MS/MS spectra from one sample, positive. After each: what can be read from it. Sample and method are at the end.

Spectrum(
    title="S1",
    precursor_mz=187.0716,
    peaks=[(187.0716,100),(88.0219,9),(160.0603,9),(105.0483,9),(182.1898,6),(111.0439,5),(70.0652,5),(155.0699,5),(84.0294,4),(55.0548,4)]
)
Mass differences fit HCN to 160.0603. Small ions: 111.0439 C6H7O2+, 70.0652 C4H8N+, 55.0548 C4H7+. Formula: undetermined. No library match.

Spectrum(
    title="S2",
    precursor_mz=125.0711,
    peaks=[(125.0709,100,"C6H9N2O+ (precursor)"),(97.0763,15,"C5H9N2+ loss of CO"),(96.0681,6),(83.0602,3,"C4H7N2+ loss of C2H2O"),(95.0602,3,"C5H7N2+ loss of CH2O"),(84.9597,2),(109.0765,2),(96.0835,2),(80.0369,2,"C4H4N2+•"),(84.0442,1,"C4H6NO+ loss of C2H3N")]
)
C6H9N2O+; most likely C6H8N2O as [M+H]+. No structure assigned. Class: Azoles.
Possible structures for C6H8N2O [M+H]+ (probability): 0.37 2-(3-methylimidazol-4-yl)acetaldehyde, Cn1cncc1CC=O; 0.19 Cn1cnc(CC=O)c1; 0.03 4-methylpyrazine-1-carbaldehyde, CN1C=CN(C=O)C=C1; 0.41 not listed

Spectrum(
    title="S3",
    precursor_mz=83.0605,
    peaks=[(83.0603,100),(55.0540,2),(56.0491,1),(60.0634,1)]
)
C4H7N2+; most likely C4H6N2 as [M+H]+. No structure assigned.

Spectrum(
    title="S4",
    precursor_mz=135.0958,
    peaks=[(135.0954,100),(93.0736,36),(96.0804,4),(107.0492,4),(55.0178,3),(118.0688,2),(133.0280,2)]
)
Formula: undetermined. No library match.

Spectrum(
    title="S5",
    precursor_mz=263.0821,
    peaks=[(263.0815,100,"C16H11N2O2+ (precursor)"),(245.0711,81,"C16H9N2O+ loss of H2O"),(72.0804,11),(97.0756,9),(105.0698,9),(235.0849,8),(107.0852,7),(60.0806,6),(180.1219,6),(70.0653,4)]
)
Tentative composition C16H11N2O2+.

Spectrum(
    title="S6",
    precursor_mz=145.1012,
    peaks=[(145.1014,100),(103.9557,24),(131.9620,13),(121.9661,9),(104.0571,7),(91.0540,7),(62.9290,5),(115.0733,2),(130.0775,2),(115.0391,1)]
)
Tentative composition C11H13+. This spectrum alone may not be enough to confirm it.

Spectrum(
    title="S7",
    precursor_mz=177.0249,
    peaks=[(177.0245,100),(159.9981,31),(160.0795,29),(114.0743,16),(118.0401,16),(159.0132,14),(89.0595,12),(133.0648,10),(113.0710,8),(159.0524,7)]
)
Mass differences fit NH3 to 159.9981, H2O to 159.0132. Small ions: 118.0401 C6H4N3+. Formula: undetermined. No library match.

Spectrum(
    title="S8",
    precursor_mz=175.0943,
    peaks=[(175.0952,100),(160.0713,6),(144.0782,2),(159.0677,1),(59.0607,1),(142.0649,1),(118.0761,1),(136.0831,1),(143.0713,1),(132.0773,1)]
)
Small ions: 59.0607 C2H7N2+. Formula: undetermined. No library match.
